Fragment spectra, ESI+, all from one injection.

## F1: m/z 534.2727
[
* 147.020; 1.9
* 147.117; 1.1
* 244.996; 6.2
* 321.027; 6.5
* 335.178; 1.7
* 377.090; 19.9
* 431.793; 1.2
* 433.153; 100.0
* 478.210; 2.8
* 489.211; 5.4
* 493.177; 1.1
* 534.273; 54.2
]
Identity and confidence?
Formula candidates: C29H41KN3O4+ 0.66. If right, neutral C29H41N3O4, [M+K]+. If C29H41KN3O4+: main product ions: 433.153 C23H26KN2O4+, 377.090 C19H18KN2O4+, 321.027 C15H10KN2O4+, 244.996 C9H6KN2O4+. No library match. Eluted at 129 s.

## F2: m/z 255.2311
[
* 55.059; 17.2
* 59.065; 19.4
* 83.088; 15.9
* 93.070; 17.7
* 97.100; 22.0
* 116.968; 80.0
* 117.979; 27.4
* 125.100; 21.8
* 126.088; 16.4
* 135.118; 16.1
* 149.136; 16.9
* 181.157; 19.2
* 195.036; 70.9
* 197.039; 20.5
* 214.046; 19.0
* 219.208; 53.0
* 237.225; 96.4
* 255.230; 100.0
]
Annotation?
No formula scored well. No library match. Eluted at 131 s.

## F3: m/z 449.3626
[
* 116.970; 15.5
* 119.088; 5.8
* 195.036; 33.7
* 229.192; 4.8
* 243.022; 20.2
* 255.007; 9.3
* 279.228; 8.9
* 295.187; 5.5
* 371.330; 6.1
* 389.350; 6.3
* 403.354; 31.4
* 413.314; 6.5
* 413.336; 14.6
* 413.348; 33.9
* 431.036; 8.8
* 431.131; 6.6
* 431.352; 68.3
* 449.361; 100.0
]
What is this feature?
Tentative composition C28H49O4+. Eluted at 131 s.

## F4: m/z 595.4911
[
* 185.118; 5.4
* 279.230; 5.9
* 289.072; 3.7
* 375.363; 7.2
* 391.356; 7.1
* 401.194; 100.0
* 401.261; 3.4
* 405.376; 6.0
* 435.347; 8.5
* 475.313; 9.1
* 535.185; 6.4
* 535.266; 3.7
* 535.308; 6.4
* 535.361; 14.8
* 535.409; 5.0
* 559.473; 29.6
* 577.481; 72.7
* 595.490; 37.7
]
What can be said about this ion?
Tentative composition C36H67O6+. A better scan would help confirm this. Eluted at 132 s.

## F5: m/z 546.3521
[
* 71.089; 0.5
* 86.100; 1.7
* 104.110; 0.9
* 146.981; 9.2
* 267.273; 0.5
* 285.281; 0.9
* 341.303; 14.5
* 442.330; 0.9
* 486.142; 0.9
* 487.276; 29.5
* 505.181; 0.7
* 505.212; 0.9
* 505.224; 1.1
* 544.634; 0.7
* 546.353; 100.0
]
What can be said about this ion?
Tentative composition C26H54NNaO7P+. Another ion of the same compound would help confirm this. Eluted at 136 s.

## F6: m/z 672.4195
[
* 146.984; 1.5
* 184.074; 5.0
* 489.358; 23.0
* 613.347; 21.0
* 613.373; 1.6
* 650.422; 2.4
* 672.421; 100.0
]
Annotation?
Tentative composition C33H64NNaO9P+. (p = 0.65). Eluted at 137 s.
Peak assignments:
  672.421 C33H64NNaO9P+ (precursor)
  613.347 C30H55NaO9P+ (C3H9N lost)
  146.984 C4H4O4P+

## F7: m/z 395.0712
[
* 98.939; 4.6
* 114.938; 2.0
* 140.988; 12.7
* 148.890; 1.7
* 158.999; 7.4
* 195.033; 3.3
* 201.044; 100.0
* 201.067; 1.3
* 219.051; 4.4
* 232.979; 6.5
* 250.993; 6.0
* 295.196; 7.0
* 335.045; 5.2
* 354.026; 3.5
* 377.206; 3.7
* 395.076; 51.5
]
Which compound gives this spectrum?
Formula candidates: C17H19N2O5S2+ 0.14. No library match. Eluted at 138 s.

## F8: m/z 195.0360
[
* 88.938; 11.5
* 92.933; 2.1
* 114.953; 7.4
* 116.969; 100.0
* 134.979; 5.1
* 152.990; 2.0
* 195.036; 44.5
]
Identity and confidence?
Reads as inorganic or metal-containing ion. (p = 0.80). Eluted at 140 s.

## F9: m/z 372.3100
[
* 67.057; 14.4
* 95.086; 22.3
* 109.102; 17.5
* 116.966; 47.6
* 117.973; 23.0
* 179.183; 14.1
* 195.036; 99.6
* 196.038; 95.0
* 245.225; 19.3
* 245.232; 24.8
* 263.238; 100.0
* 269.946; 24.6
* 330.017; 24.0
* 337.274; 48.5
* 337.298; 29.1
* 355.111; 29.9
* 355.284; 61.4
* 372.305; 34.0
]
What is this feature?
Composition C21H42NO4+; not identified further. Eluted at 141 s.

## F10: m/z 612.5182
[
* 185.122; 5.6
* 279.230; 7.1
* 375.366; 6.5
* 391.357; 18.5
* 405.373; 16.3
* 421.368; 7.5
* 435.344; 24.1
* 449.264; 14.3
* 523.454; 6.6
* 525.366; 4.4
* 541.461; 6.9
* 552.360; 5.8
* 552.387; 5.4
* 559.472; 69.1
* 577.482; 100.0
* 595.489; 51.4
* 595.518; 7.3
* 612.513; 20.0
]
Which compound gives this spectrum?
C36H70NO6+; most likely C36H66O6 as [M+NH4]+. No structure assigned. (p = 0.84). Eluted at 142 s.
Peak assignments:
  577.482 C36H65O5+ (H2O + NH3 lost)
  559.472 C36H63O4+ (2 H2O + NH3 lost)
  541.461 C36H61O3+ (H9NO3 lost)
  523.454 C36H59O2+ (H11NO4 lost)
  421.368 C27H49O3+ (C9H21NO3 lost)
  405.373 C27H49O2+
  391.357 C26H47O2+

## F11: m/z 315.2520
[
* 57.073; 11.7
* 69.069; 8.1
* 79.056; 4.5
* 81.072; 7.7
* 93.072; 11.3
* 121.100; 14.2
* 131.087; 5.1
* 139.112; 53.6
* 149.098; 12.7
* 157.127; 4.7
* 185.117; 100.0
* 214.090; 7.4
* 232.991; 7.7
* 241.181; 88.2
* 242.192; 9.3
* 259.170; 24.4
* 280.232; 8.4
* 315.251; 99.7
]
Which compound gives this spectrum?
Formula candidates: C18H35O4+ 0.61. If right, neutral C18H34O4, [M+H]+. If C18H35O4+: peaks explained: 241.181 C14H25O3+, 185.117 C10H17O3+, 139.112 C9H15O+, 131.087 C10H11+, 69.069 C5H9+. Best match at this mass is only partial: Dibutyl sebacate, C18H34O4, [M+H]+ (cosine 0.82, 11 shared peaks). Eluted at 143 s.

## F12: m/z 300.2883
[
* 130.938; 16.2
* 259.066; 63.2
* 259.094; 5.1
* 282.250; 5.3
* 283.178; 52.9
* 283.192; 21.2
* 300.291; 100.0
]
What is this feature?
Tentative composition C18H38NO2+. Much of the strong signal is not assigned to this ion. Eluted at 150 s.

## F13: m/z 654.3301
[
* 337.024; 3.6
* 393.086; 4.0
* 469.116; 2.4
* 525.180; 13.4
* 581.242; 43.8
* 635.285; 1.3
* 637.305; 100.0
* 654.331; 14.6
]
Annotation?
[M+NH4]+ of C33H50O8P2; best candidate, uncertain: CC(C)(C)c1ccc(OP2(=O)OCC3(CO2)COP(=O)(Oc2ccc(C(C)(C)C)cc2C(C)(C)C)OC3)c(C(C)(C)C)c1. (p = 0.63). Eluted at 154 s.
Structure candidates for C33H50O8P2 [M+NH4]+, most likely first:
  0.63 CC(C)(C)c1ccc(OP2(=O)OCC3(CO2)COP(=O)(Oc2ccc(C(C)(C)C)cc2C(C)(C)C)OC3)c(C(C)(C)C)c1
  0.37 something else
Peak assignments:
  654.331 C33H54NO8P2+ (precursor)
  637.305 C33H51O8P2+ (NH3 lost)
  581.242 C29H43O8P2+ (C4H11N lost)
  525.180 C25H35O8P2+ (C8H19N lost)

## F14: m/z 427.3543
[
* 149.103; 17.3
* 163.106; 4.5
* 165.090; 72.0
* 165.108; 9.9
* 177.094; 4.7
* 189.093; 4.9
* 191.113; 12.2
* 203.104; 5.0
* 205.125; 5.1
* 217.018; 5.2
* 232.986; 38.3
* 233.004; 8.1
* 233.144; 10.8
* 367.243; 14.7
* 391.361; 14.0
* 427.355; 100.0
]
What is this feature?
Tentative composition C29H47O2+. A better scan would help confirm this. Eluted at 156 s.

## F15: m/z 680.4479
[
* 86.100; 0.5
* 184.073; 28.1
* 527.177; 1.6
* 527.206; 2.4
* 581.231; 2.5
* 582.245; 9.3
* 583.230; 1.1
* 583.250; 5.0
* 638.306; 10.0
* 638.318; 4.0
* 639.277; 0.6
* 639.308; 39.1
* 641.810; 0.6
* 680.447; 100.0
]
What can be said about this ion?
Tentative composition C34H67NO10P+. Eluted at 159 s.

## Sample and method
Species: Homo sapiens
Material: plasma
Method: QTOF positive mode
Data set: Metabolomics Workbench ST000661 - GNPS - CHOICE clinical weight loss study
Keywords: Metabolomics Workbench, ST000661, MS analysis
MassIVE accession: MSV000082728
